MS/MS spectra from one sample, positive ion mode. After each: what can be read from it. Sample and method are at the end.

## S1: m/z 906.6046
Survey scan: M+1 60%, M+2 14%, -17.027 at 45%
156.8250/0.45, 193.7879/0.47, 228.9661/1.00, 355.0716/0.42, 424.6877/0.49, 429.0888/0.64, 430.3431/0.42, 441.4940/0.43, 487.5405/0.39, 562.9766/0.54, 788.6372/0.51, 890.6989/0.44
Composition C47H89NO13P+; not identified further. This ion alone may not settle the call. Much of the strong signal is not assigned to this ion. Retention time: 7.1 min. Collision energy 23.

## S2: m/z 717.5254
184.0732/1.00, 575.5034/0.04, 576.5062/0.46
Composition C39H75NO8P+; not identified further. What was isolated is the M+1 isotope of that ion. (p = 0.98) The spectrum may be mixed. Retention time: 7.1 min. Collision energy 23.

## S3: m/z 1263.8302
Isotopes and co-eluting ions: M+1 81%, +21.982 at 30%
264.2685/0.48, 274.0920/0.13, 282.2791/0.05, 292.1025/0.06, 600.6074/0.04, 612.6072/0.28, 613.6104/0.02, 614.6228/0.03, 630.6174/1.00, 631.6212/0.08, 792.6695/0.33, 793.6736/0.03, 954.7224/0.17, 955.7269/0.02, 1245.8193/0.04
Composition C65H119N2O21+; not identified further. Much of the strong signal is not assigned to this ion. Retention time: 7.1 min. Collision energy 23.

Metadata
Organism: Homo sapiens
Acquired on: Thermo Orbitrap Exploris 240
Study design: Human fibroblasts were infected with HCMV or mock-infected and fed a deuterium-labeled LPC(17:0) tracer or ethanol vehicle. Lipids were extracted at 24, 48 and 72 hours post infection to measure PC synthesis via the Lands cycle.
Sample: time: 72 hours post infection; treatment: HCMV infection (TB40/E-GFP); strain: HFF-hTERT fibroblasts; material: cultured fibroblast cells; chromatography: Reversed phase; Phenomenex Kinetex C18 (100 x 2.1mm,2.6um)
Project: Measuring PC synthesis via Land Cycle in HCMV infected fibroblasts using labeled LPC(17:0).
